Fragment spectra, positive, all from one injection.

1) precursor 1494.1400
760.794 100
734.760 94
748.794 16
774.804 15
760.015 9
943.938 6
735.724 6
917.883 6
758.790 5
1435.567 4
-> Best ion formula, uncertain: C80H164N2NaO16P2+. Another ion of the same compound would help confirm this. Much of the strong signal is not assigned to this ion. Eluted at 55.8 min.

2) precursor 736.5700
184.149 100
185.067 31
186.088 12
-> Best ion formula, uncertain: C43H78NO8+. Much of the strong signal is not assigned to this ion. Eluted at 56.0 min.

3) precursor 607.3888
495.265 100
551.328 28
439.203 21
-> Mass differences fit C4H8 to 551.328. C38H56O4P+; most likely C38H55O4P as [M+H]+. No structure assigned. Likely class: Organic phosphoric acids and derivatives. Eluted at 56.0 min.
Chance of each structure for C38H55O4P [M+H]+: CC(C)(C)c1ccc(OP(=O)(Oc2ccc(C(C)(C)C)cc2C(C)(C)C)Oc2ccc(C(C)(C)C)cc2C(C)(C)C)cc1 (in silico) 0.16 | (2-tert-butylphenyl) bis(2,4-ditert-butylphenyl) phosphate, CC(C)(C)c1ccc(OP(=O)(Oc2ccccc2C(C)(C)C)Oc2ccc(C(C)(C)C)cc2C(C)(C)C)c(C(C)(C)C)c1 0.04 | other 0.80

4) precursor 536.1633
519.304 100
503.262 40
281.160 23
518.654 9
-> Likely siloxane background ion. A better scan would help confirm this. Eluted at 56.1 min.

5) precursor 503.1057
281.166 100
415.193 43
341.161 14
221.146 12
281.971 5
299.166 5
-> Likely siloxane background ion. A better scan would help confirm this. Eluted at 56.2 min.

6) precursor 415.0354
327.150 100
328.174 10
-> Likely inorganic or metal-containing ion. A better scan would help confirm this. Eluted at 56.2 min.

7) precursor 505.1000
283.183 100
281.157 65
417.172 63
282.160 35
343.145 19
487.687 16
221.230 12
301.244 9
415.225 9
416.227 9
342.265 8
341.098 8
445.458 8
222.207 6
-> Likely siloxane background ion. A better scan would help confirm this. Eluted at 56.2 min.

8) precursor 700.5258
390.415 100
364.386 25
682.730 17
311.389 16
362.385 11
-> Best ion formula, uncertain: C39H75NO7P+. Eluted at 56.4 min.

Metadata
Sample origin: Homo sapiens
MS platform: LTQ Orbitrap Velos
Study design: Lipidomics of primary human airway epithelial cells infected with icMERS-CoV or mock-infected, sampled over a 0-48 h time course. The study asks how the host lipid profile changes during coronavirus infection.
Time: 36 h
Material: primary human airway epithelial cells
Method: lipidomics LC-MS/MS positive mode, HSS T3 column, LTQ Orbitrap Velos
Treatment: icMERS-CoV infection
Title: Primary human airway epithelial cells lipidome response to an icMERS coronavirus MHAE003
